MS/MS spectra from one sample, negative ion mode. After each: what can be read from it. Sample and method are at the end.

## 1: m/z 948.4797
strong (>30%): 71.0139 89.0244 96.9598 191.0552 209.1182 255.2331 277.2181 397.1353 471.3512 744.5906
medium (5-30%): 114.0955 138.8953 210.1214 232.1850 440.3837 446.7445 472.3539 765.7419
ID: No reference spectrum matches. No confident formula. Small ions: 89.0244 C3H5O3-, 71.0139 C3H3O2-. Possible markers: 89.0244 (lactate). Energy setting: 27.5.

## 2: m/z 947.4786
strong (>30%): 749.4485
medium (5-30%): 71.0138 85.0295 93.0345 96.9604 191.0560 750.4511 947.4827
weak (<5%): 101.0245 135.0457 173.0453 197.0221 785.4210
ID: Ion C47H76ClO17-, likely [M+Cl]- of C47H76O17; structure open. Energy setting: 27.5.
Peak formulas, by exact mass: m/z 947.4827 C47H76ClO17- (precursor) | m/z 191.0560 C7H11O6- | m/z 101.0245 C4H5O3- | m/z 93.0345 C6H5O- | m/z 85.0295 C4H5O2- | m/z 71.0138 C3H3O2-

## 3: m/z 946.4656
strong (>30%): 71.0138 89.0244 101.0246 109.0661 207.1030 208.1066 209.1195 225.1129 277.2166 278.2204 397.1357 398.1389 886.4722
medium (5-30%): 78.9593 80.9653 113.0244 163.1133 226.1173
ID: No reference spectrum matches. No confident formula. Small ions: 163.1133 C11H15O-, 113.0244 C5H5O3-, 109.0661 C7H9O-, 101.0246 C4H5O3-, 89.0244 C3H5O3-, 71.0138 C3H3O2-. Possible markers: 113.0244 (hexuronic acid or hexose fragment), 89.0244 (lactate). Energy setting: 27.5.

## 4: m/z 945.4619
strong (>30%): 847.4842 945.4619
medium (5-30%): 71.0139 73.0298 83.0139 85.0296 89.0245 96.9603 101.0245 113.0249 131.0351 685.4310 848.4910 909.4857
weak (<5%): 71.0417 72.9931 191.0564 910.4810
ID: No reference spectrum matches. No confident formula. Precursor loses HCl to 909.4857. Small ions: 131.0351 C5H7O4-, 113.0249 C5H5O3-, 101.0245 C4H5O3-, 89.0245 C3H5O3-, 85.0296 C4H5O2-, 83.0139 C4H3O2-, 73.0298 C3H5O2-, 72.9931 C2HO3-, 71.0139 C3H3O2-. Possible markers: 113.0249 (hexuronic acid or hexose fragment), 89.0245 (lactate). Energy setting: 27.5.

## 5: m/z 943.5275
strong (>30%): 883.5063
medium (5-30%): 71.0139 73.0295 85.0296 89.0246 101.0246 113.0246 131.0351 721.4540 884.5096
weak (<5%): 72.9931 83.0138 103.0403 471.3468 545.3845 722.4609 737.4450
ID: Tentative composition C48H79O18-. Energy setting: 27.5.
Peak formulas, by exact mass: m/z 883.5063 C46H75O16- | m/z 721.4540 C40H65O11- | m/z 131.0351 C5H7O4- | m/z 113.0246 C5H5O3- | m/z 101.0246 C4H5O3- | m/z 89.0246 C3H5O3- | m/z 85.0296 C4H5O2- | m/z 83.0138 C4H3O2- | m/z 73.0295 C3H5O2- | m/z 71.0139 C3H3O2-

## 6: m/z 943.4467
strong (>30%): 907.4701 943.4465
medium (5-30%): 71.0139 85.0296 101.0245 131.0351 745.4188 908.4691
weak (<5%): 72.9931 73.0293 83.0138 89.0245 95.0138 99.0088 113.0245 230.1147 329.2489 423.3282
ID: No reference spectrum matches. No confident formula. Precursor loses HCl to 907.4701. Small ions: 131.0351 C5H7O4-, 113.0245 C5H5O3-, 101.0245 C4H5O3-, 89.0245 C3H5O3-, 85.0296 C4H5O2-, 73.0293 C3H5O2-, 71.0139 C3H3O2-. Energy setting: 27.5.

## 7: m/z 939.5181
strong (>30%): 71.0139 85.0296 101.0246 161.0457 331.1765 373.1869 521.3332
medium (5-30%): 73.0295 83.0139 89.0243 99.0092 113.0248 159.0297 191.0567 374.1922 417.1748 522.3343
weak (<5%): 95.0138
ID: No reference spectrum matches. No confident formula. Small ions: 161.0457 C6H9O5-, 113.0248 C5H5O3-, 101.0246 C4H5O3-, 99.0092 C4H3O3-, 89.0243 C3H5O3-, 85.0296 C4H5O2-, 83.0139 C4H3O2-, 73.0295 C3H5O2-, 71.0139 C3H3O2-. Possible markers: 161.0457 (hexose fragment), 113.0248 (hexuronic acid or hexose fragment). Energy setting: 27.5.

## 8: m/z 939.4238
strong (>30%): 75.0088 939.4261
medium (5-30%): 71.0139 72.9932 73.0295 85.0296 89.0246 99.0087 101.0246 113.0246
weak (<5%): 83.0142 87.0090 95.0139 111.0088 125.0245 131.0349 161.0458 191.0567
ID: Tentative composition C46H67O20-. Energy setting: 27.5.
Peak formulas, by exact mass: m/z 939.4261 C46H67O20- (precursor) | m/z 191.0567 C7H11O6- | m/z 161.0458 C6H9O5- | m/z 131.0349 C5H7O4- | m/z 125.0245 C6H5O3- | m/z 113.0246 C5H5O3- | m/z 111.0088 C5H3O3- | m/z 101.0246 C4H5O3- | m/z 99.0087 C4H3O3- | m/z 95.0139 C5H3O2- | m/z 89.0246 C3H5O3- | m/z 87.0090 C3H3O3- | m/z 85.0296 C4H5O2- | m/z 83.0142 C4H3O2- | m/z 75.0088 C2H3O3- | m/z 73.0295 C3H5O2- | m/z 72.9932 C2HO3- | m/z 71.0139 C3H3O2-

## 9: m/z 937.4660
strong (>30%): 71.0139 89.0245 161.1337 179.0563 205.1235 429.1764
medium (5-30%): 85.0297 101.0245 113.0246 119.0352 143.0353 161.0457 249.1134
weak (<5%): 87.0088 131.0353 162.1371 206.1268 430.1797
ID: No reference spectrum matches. No confident formula. Small ions: 161.1337 C12H17-, 161.0457 C6H9O5-, 143.0353 C6H7O4-, 119.0352 C4H7O4-, 113.0246 C5H5O3-, 101.0245 C4H5O3-, 89.0245 C3H5O3-, 85.0297 C4H5O2-, 71.0139 C3H3O2-. Possible markers: 113.0246 (hexuronic acid or hexose fragment), 89.0245 (lactate). Energy setting: 27.5.

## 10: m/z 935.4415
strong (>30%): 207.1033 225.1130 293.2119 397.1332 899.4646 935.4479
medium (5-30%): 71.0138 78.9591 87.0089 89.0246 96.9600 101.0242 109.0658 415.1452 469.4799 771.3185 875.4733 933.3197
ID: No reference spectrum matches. No confident formula. Precursor loses HCl to 899.4646. Small ions: 109.0658 C7H9O-, 101.0242 C4H5O3-, 89.0246 C3H5O3-, 87.0089 C3H3O3-, 71.0138 C3H3O2-. Possible markers: 89.0246 (lactate). Energy setting: 27.5.

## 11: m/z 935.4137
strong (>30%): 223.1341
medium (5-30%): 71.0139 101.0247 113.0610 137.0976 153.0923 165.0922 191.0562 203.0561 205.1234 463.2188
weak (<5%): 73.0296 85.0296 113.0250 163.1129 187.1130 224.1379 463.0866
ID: Tentative composition C43H67O22-. Energy setting: 27.5.
Peak formulas, by exact mass: m/z 463.2188 C21H35O11- | m/z 223.1341 C13H19O3- | m/z 205.1234 C13H17O2- | m/z 203.0561 C8H11O6- | m/z 191.0562 C7H11O6- | m/z 187.1130 C13H15O- | m/z 165.0922 C10H13O2- | m/z 153.0923 C9H13O2- | m/z 137.0976 C9H13O- | m/z 113.0610 C6H9O2- | m/z 101.0247 C4H5O3- | m/z 85.0296 C4H5O2- | m/z 73.0296 C3H5O2- | m/z 71.0139 C3H3O2-

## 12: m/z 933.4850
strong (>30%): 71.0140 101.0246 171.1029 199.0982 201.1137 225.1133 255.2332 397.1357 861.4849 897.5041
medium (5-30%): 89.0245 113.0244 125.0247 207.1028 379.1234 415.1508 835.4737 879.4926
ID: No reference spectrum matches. No confident formula. Small ions: 171.1029 C9H15O3-, 125.0247 C6H5O3-, 113.0244 C5H5O3-, 101.0246 C4H5O3-, 89.0245 C3H5O3-, 71.0140 C3H3O2-. Possible markers: 113.0244 (hexuronic acid or hexose fragment), 89.0245 (lactate). Energy setting: 27.5.

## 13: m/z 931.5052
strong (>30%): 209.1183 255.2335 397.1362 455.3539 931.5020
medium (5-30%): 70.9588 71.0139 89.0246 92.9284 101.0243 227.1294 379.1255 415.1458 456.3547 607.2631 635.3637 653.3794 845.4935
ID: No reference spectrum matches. No confident formula. Small ions: 101.0243 C4H5O3-, 89.0246 C3H5O3-, 71.0139 C3H3O2-. Energy setting: 27.5.

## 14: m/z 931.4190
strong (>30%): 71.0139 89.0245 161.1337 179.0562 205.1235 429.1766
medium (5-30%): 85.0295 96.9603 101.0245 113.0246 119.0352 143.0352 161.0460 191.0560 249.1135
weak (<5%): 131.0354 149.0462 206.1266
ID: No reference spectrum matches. No confident formula. Small ions: 161.1337 C12H17-, 161.0460 C6H9O5-, 143.0352 C6H7O4-, 119.0352 C4H7O4-, 113.0246 C5H5O3-, 101.0245 C4H5O3-, 89.0245 C3H5O3-, 85.0295 C4H5O2-, 71.0139 C3H3O2-. Possible markers: 113.0246 (hexuronic acid or hexose fragment), 89.0245 (lactate). Energy setting: 27.5.

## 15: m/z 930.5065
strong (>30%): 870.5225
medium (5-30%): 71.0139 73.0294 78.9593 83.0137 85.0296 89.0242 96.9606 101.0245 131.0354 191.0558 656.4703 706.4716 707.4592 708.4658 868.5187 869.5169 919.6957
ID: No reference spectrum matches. No confident formula. Small ions: 131.0354 C5H7O4-, 101.0245 C4H5O3-, 89.0242 C3H5O3-, 85.0296 C4H5O2-, 83.0137 C4H3O2-, 73.0294 C3H5O2-, 71.0139 C3H3O2-. Energy setting: 27.5.

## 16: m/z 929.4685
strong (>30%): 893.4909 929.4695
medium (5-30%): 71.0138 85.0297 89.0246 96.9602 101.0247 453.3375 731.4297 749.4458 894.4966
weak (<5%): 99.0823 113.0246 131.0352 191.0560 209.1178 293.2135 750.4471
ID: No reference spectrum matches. No confident formula. Small ions: 113.0246 C5H5O3-, 101.0247 C4H5O3-, 89.0246 C3H5O3-, 85.0297 C4H5O2-, 71.0138 C3H3O2-. Energy setting: 27.5.

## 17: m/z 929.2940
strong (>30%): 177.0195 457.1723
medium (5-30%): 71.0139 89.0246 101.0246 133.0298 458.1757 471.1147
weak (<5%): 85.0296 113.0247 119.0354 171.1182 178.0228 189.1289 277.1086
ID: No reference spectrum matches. No confident formula. Small ions: 101.0246 C4H5O3-, 89.0246 C3H5O3-, 71.0139 C3H3O2-. Energy setting: 27.5.

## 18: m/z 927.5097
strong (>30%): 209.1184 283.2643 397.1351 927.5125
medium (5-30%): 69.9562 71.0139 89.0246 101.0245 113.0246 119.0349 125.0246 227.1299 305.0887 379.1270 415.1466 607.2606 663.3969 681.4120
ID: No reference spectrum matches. No confident formula. Small ions: 125.0246 C6H5O3-, 119.0349 C4H7O4-, 113.0246 C5H5O3-, 101.0245 C4H5O3-, 89.0246 C3H5O3-, 71.0139 C3H3O2-. Energy setting: 27.5.

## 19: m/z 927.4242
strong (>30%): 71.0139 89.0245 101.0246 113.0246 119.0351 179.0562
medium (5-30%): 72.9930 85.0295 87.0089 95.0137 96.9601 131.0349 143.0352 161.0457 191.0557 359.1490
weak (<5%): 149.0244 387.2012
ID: Ion C45H67O20-, likely [M-H]- of C45H68O20; structure open. Energy setting: 27.5.
Peak formulas, by exact mass: m/z 191.0557 C7H11O6- | m/z 179.0562 C6H11O6- | m/z 161.0457 C6H9O5- | m/z 149.0244 C8H5O3- | m/z 143.0352 C6H7O4- | m/z 131.0349 C5H7O4- | m/z 119.0351 C4H7O4- | m/z 113.0246 C5H5O3- | m/z 101.0246 C4H5O3- | m/z 95.0137 C5H3O2- | m/z 89.0245 C3H5O3- | m/z 87.0089 C3H3O3- | m/z 85.0295 C4H5O2- | m/z 72.9930 C2HO3- | m/z 71.0139 C3H3O2-

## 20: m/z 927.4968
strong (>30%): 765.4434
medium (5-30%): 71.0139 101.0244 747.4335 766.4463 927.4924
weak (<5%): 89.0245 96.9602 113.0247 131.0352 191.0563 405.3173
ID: Ion C47H75O18-, likely [M-H]- of C47H76O18; structure open. Energy setting: 27.5.
Possible structures for C47H76O18 [M-H]- (probability): 0.25 CC1OC(OC2C(OC3CCC4(C)C(CCC5(C)C4CC=C4C6C(C(=O)O)(CCC45C)CC(O)C(C)C6(C)O)C3(C)C)OCC(O)C2OC2OC(CO)C(O)C(O)C2O)C(O)C(O)C1O | 0.08 Ilexsaponin B3, CC1CCC2(C(=O)OC3OC(CO)C(O)C(O)C3O)CCC3(C)C(=CCC4C5(C)CCC(OC6OCC(O)C(O)C6OC6OC(CO)C(O)C(O)C6O)C(C)(C)C5CCC43C)C2C1(C)O | 0.07 Ilekudinoside E, CC1CCC2(C(=O)OC3OC(CO)C(O)C(O)C3O)CCC3(C)C(=CCC4C5(C)CCC(OC6OCC(O)C(OC7OC(CO)C(O)C(O)C7O)C6O)C(C)(C)C5CCC43C)C2C1(C)O | 0.06 CC1CCC2(C(=O)O)CCC3(C)C(=CCC4C5(C)CCC(OC6OCC(O)C(O)C6OC6OC(CO)C(O)C(O)C6OC6OC(CO)C(O)C(O)C6O)C(C)(C)C5CCC43C)C2C1(C)O | 0.05 CC1(C)CCC2(C(=O)OC3OC(CO)C(O)C(O)C3O)CCC3(C)C(=CCC4C5(C)CCC(OC6OCC(O)C(O)C6OC6OC(CO)C(O)C(O)C6O)C(C)(C)C5CCC43C)C2C1O | 0.49 other
Peak formulas, by exact mass: m/z 927.4924 C47H75O18- (precursor) | m/z 765.4434 C41H65O13- | m/z 747.4335 C41H63O12- | m/z 131.0352 C5H7O4- | m/z 101.0244 C4H5O3- | m/z 71.0139 C3H3O2-

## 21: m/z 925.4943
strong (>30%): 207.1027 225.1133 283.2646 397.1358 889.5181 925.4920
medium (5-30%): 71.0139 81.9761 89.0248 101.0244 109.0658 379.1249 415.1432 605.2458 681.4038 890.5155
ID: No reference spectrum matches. No confident formula. Precursor loses HCl to 889.5181. Small ions: 109.0658 C7H9O-, 101.0244 C4H5O3-, 89.0248 C3H5O3-, 71.0139 C3H3O2-. Energy setting: 27.5.

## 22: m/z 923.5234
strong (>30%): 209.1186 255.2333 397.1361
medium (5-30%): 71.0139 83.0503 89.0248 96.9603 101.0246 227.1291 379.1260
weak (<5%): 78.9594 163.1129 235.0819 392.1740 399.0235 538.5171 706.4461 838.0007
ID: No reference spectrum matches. No confident formula. Small ions: 101.0246 C4H5O3-, 89.0248 C3H5O3-, 83.0503 C5H7O-, 71.0139 C3H3O2-. Energy setting: 27.5.

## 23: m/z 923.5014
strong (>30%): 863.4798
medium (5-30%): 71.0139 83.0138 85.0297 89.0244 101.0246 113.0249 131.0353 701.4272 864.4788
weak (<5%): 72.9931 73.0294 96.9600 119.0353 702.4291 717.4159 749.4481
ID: Ion C48H75O17-, likely [M+CH3COO]- of C46H72O15; structure open. Energy setting: 27.5.
Peak formulas, by exact mass: m/z 863.4798 C46H71O15- | m/z 701.4272 C40H61O10- | m/z 131.0353 C5H7O4- | m/z 113.0249 C5H5O3- | m/z 101.0246 C4H5O3- | m/z 89.0244 C3H5O3- | m/z 85.0297 C4H5O2- | m/z 83.0138 C4H3O2- | m/z 73.0294 C3H5O2- | m/z 71.0139 C3H3O2-

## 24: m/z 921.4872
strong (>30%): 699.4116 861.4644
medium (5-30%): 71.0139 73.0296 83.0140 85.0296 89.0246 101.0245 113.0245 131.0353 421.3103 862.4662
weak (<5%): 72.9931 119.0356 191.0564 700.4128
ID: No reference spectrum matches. No confident formula. Small ions: 131.0353 C5H7O4-, 113.0245 C5H5O3-, 101.0245 C4H5O3-, 89.0246 C3H5O3-, 85.0296 C4H5O2-, 83.0140 C4H3O2-, 73.0296 C3H5O2-, 71.0139 C3H3O2-. Energy setting: 27.5.

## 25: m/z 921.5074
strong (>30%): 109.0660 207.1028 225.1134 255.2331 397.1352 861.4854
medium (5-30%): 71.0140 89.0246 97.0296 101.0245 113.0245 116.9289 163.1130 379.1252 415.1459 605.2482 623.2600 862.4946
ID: Tentative composition C45H77O19-. Energy setting: 27.5.
Peak formulas, by exact mass: m/z 862.4946 C43H74O17-• | m/z 861.4854 C43H73O17- | m/z 415.1459 C15H27O13- | m/z 397.1352 C15H25O12- | m/z 379.1252 C15H23O11- | m/z 255.2331 C16H31O2- | m/z 225.1134 C12H17O4- | m/z 207.1028 C12H15O3- | m/z 163.1130 C11H15O- | m/z 113.0245 C5H5O3- | m/z 109.0660 C7H9O- | m/z 101.0245 C4H5O3- | m/z 97.0296 C5H5O2- | m/z 89.0246 C3H5O3- | m/z 71.0140 C3H3O2-

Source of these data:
Study organism: Ilex latifolia
Instrument: Q Exactive
Title: Reference metabolome of Ilex latifolia, several tissues, redundant spectra removed
